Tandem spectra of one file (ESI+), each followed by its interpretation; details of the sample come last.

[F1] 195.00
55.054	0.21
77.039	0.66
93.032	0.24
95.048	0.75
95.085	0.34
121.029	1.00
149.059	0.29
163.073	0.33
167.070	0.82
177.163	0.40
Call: Formula: undetermined. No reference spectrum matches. Elutes at 927 s.

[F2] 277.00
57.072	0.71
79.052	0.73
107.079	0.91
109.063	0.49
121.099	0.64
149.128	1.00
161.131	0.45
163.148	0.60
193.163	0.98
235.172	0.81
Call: Formula: undetermined. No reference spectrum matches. Elutes at 926 s.

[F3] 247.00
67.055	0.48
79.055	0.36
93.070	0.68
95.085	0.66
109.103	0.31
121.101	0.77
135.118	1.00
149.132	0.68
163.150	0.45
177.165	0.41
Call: Likely inorganic or metal-containing ion. A better scan would help confirm this. Estimated probability 0.78. Elutes at 927 s.

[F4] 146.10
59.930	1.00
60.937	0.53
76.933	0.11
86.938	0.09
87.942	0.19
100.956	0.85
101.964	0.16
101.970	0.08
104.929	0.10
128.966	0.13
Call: Likely inorganic or metal-containing ion. Estimated probability 0.80. Elutes at 926 s.

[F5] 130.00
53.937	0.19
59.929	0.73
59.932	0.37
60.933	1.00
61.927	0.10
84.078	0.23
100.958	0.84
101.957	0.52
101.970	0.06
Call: Likely inorganic or metal-containing ion. Estimated probability 0.80. Elutes at 926 s.

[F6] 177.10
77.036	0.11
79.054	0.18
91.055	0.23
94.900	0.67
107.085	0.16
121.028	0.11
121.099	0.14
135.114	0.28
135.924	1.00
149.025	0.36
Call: By mass alone: 107.085 C8H11+, 79.054 C6H7+. Formula: undetermined. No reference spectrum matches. Elutes at 926 s.

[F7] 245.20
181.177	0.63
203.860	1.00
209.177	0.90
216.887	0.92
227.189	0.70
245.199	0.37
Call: Likely inorganic or metal-containing ion. A better scan would help confirm this. Estimated probability 0.78. Elutes at 927 s.

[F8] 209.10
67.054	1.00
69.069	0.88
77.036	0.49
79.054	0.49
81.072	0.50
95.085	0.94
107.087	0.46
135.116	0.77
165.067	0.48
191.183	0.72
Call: Likely inorganic or metal-containing ion. A better scan would help confirm this. Estimated probability 0.78. Elutes at 927 s.

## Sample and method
Organism or sample type: Mus musculus
Instrument: ABI Sciex 5600 TripleTOF
Preparation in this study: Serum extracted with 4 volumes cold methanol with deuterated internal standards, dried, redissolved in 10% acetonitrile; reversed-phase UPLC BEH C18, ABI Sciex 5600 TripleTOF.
This injection: treatment: none (chow diet); material: serum; genotype: Ahr knockout (Ahr-/-); chromatography: Reversed phase; ACQUITY UPLC BEH C18 (100 x 2.1mm,1.7um)
Data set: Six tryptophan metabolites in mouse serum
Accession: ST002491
